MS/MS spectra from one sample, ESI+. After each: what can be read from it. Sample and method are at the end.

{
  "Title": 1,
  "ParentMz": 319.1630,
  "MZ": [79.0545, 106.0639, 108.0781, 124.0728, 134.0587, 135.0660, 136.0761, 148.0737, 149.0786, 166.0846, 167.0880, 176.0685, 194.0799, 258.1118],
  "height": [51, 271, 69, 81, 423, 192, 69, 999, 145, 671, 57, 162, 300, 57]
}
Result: Likely formula C17H22N2O4 ([M+H]+, ion C17H23N2O4+). Estimated probability 0.85. It comes off at 3.8 min.
Peak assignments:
- 79.0545 C6H7+
- 106.0639 C7H8N+
- 108.0781 C7H10N+
- 124.0728 C7H10NO+
- 134.0587 C8H8NO+
- 148.0737 C9H10NO+
- 166.0846 C9H12NO2+
- 176.0685 C10H10NO2+
- 194.0799 C10H12NO3+
- 258.1118 C15H16NO3+ (loss of C2H7NO)

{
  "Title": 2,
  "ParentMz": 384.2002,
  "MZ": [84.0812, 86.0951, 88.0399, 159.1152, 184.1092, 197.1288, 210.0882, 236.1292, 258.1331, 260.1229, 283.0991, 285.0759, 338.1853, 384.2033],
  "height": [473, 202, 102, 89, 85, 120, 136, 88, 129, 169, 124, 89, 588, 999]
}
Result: Small ions: 88.0399 C3H6NO2+, 86.0951 C5H12N+, 84.0812 C5H10N+. Possible markers: 86.0951 (leucine or isoleucine immonium), 84.0812 (lysine or pipecolate immonium). It comes off at 3.6 min.

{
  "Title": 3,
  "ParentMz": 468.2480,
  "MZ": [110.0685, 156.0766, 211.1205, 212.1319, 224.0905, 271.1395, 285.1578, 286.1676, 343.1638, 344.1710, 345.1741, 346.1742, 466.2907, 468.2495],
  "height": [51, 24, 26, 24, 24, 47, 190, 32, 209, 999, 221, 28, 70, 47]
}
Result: Best ion formula, uncertain: C26H34N3O5+. This spectrum alone may not be enough to confirm it. Estimated probability 0.66. It comes off at 3.8 min.
Peak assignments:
- 110.0685 C5H8N3+
- 271.1395 C16H19N2O2+
- 285.1578 C17H21N2O2+
- 468.2495 C26H34N3O5+ precursor

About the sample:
Source: Homo sapiens
Acquired on: maXis
Preparation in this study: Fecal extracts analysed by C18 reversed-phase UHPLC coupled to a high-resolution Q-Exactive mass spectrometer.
Clinical group: inflammatory bowel disease
Material: feces
Project: IBD Severity Part 2 Human Samples
Keywords: Human, IBD, Fecal, Serum
Repository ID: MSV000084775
